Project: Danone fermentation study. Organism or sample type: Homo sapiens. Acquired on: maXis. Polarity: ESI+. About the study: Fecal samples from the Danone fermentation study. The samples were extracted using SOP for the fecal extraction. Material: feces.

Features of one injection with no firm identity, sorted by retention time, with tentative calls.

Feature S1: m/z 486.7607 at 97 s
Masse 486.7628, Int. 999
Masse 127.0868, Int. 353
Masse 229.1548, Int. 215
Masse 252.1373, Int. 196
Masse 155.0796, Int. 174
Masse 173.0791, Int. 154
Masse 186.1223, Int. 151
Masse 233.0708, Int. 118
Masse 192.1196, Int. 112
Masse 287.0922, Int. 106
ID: Low-mass fragments fit 127.0868 C6H11N2O+.

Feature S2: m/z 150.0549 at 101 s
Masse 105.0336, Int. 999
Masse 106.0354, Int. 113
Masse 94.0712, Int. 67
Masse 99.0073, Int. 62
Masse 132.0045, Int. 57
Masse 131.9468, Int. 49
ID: Tentative composition C8H8NO2+. This scan alone may not settle the call.
Peaks:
- 105.0336 C7H5O+ (CH3NO lost)

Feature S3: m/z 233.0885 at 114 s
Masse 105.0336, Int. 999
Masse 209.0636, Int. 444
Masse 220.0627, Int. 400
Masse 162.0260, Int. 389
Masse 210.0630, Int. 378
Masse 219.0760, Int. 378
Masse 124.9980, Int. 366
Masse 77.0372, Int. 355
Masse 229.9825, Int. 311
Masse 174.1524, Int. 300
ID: Unassigned.

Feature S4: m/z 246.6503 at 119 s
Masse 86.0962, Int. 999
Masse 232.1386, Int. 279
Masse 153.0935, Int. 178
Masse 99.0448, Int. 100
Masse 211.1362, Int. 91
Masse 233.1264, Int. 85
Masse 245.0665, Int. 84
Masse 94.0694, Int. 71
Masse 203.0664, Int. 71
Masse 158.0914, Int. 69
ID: No annotation.

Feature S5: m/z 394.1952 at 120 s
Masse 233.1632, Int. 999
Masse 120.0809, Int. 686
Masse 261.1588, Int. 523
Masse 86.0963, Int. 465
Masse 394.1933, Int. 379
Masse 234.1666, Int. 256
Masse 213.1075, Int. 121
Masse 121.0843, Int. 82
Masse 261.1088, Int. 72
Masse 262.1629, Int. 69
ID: C19H28N3O6+; most likely C19H27N3O6 as [M+H]+. No structure assigned. Likely class: Carboxylic acids and derivatives. This scan alone may not settle the call.
Structure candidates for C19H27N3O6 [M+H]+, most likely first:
- 46% Ile-Phe-Asp, CCC(C)C(N)C(=O)NC(Cc1ccccc1)C(=O)NC(CC(=O)O)C(=O)O
- 8% Leu-Phe-Asp, CC(C)CC(N)C(=O)NC(Cc1ccccc1)C(=O)NC(CC(=O)O)C(=O)O
- 46% none of these
Peaks:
- 86.0963 C5H12N+
- 120.0809 C8H10N+
- 213.1075 C6H17N2O6+ (C13H11N lost)
- 233.1632 C14H21N2O+ (C5H7NO5 lost)
- 261.1088 C10H17N2O6+ (C9H11N lost)
- 261.1588 C15H21N2O2+ (C4H7NO4 lost)
- 394.1933 precursor

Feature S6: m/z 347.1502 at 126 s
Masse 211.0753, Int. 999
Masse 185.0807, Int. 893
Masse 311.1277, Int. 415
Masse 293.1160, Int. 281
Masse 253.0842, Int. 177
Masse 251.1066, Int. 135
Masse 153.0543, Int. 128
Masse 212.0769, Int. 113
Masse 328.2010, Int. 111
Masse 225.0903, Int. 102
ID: Tentative composition C19H23O6+.
Peaks:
- 153.0543 C8H9O3+ (C11H14O3 lost)
- 185.0807 C9H13O4+ (C10H10O2 lost)
- 211.0753 C14H11O2+ (C5H12O4 lost)
- 225.0903 C15H13O2+ (C4H10O4 lost)
- 251.1066 C17H15O2+ (C2H8O4 lost)
- 253.0842 C16H13O3+ (C3H10O3 lost)
- 293.1160 C19H17O3+ (3 H2O lost)
- 311.1277 C19H19O4+ (2 H2O lost)

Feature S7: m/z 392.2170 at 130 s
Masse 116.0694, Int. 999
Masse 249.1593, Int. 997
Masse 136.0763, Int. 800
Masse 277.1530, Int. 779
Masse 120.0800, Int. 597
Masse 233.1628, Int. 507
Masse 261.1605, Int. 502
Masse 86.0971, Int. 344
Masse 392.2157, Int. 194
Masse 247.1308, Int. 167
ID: Ion formula C20H30N3O5+; adduct and structure open. Likely class: Carboxylic acids and derivatives. This scan alone may not settle the call.
Peaks:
- 86.0971 C5H12N+
- 120.0800 C8H10N+
- 136.0763 C8H10NO+
- 247.1308 C13H17N3O2+•
- 249.1593 C14H21N2O2+ (C6H9NO3 lost)
- 261.1605 C15H21N2O2+ (C5H9NO3 lost)
- 277.1530 C15H21N2O3+ (C5H9NO2 lost)
- 392.2157 precursor

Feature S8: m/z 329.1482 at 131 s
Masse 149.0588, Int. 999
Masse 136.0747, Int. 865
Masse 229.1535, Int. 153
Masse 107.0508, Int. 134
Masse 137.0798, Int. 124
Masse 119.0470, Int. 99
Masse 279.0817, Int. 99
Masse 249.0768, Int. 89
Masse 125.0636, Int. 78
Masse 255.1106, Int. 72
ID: C18H21N2O4+; most likely C18H20N2O4 as [M+H]+. No structure assigned.
Structure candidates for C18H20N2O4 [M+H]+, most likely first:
- 18% Tyr-Phe, NC(Cc1ccc(O)cc1)C(=O)NC(Cc1ccccc1)C(=O)O
- 82% none of these
Peaks:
- 136.0747 C8H10NO+ (C10H11NO3 lost)
- 149.0588 C9H9O2+ (C9H12N2O2 lost)
